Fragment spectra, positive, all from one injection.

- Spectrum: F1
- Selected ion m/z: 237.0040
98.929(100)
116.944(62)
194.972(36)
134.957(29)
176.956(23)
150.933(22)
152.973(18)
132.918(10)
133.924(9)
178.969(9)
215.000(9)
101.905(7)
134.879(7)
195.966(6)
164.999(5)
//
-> Reads as inorganic or metal-containing ion. It comes off at 2.4 min.

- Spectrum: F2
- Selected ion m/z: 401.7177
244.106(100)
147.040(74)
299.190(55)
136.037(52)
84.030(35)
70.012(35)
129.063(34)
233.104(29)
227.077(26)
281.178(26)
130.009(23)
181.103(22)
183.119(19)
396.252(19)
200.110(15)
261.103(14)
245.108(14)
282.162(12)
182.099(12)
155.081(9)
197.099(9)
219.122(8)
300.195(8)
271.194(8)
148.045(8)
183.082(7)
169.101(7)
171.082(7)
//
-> Unassigned. It comes off at 2.4 min.

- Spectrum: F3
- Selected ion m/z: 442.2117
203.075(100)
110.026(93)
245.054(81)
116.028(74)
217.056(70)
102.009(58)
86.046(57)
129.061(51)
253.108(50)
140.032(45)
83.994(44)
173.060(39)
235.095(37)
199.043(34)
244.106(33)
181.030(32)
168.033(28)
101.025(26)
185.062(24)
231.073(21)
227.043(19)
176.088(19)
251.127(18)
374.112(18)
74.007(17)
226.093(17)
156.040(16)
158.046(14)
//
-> No confident match or formula. It comes off at 2.7 min.

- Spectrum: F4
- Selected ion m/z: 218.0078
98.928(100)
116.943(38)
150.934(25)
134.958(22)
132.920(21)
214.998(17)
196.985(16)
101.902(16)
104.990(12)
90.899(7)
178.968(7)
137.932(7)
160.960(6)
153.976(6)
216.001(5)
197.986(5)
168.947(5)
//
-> Reads as inorganic or metal-containing ion. It comes off at 3.4 min.

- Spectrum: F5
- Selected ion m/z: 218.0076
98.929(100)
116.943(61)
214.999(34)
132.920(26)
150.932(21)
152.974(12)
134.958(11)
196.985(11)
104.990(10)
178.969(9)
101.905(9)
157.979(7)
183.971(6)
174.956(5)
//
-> Reads as inorganic or metal-containing ion. It comes off at 3.6 min.

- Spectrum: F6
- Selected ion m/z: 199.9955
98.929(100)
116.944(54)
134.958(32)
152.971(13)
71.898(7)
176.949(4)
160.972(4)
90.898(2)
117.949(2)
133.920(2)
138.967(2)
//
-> Reads as inorganic or metal-containing ion. It comes off at 3.8 min.

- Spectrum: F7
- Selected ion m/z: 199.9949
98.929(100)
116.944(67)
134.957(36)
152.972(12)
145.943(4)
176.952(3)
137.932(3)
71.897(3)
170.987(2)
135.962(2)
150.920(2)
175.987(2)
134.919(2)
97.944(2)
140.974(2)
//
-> Reads as inorganic or metal-containing ion. It comes off at 3.8 min.

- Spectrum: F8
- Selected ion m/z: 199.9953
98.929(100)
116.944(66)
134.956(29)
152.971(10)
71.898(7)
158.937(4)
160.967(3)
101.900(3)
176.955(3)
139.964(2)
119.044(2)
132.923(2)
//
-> Reads as inorganic or metal-containing ion. It comes off at 3.8 min.

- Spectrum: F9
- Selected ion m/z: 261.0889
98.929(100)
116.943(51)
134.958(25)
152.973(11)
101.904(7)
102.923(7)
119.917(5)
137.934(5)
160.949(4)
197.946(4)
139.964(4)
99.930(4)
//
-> Reads as inorganic or metal-containing ion. It comes off at 3.9 min.

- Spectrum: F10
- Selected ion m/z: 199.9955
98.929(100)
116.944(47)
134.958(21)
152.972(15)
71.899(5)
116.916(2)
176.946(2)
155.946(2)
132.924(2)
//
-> Reads as inorganic or metal-containing ion. It comes off at 3.9 min.

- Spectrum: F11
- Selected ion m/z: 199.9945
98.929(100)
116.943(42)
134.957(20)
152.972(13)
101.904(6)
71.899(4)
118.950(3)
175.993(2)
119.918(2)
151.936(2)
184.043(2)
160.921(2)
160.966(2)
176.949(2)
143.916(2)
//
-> Reads as inorganic or metal-containing ion. It comes off at 4.0 min.

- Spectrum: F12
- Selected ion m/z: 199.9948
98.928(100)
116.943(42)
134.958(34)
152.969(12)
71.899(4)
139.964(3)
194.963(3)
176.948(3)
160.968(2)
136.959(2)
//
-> Reads as inorganic or metal-containing ion. It comes off at 4.0 min.

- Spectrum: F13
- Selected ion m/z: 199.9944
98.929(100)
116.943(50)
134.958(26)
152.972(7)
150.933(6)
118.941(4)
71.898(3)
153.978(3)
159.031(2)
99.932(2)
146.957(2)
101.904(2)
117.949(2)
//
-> Reads as inorganic or metal-containing ion. It comes off at 4.0 min.

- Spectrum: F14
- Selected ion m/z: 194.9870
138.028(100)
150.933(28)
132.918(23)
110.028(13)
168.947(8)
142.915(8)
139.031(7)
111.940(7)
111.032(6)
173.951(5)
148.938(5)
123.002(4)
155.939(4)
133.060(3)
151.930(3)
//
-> Reads as inorganic or metal-containing ion. It comes off at 4.1 min.

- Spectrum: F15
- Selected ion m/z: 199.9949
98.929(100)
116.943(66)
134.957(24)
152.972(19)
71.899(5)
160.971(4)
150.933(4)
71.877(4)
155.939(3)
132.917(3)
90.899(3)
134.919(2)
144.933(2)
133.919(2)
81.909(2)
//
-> Reads as inorganic or metal-containing ion. It comes off at 4.2 min.

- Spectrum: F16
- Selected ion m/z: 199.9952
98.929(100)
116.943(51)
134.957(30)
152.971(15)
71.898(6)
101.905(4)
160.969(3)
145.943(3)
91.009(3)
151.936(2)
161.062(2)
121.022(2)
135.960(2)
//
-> Reads as inorganic or metal-containing ion. It comes off at 4.3 min.

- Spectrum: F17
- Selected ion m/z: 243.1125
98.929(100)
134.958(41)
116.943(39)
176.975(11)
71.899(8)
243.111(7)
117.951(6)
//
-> Reads as inorganic or metal-containing ion. This scan alone may not settle the call. It comes off at 4.9 min.

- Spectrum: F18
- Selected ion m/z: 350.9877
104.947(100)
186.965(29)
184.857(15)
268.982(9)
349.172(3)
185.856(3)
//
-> Reads as inorganic or metal-containing ion. It comes off at 5.8 min.

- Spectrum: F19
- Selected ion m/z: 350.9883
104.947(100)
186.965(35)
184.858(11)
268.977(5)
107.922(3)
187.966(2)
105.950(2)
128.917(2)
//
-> Reads as inorganic or metal-containing ion. It comes off at 5.9 min.

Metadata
Species: Bacteroides thetaiotaomicron
Mass spectrometer: impact HD
Study design: Human gut bacteria were grown anaerobically in diluted BHI supplemented with coffee extract or a chemical mixture to study microbial biotransformation. Cultures of four species are compared with uninoculated medium controls and unsupplemented cultures.
Preparation in this study: Cultures in diluted BHI, anaerobic, 48 h; extracted with 50% methanol-water; UltiMate 3000 UPLC, Kinetex C18 column (50x2.1 mm, 1.7 um), Maxis Impact Q-TOF, ESI positive mode.
This injection: medium: diluted BHI; time: 48 h; strain: VPI-5482; treatment: no supplement (control); setting: anaerobic; extract: 50% methanol-water
Data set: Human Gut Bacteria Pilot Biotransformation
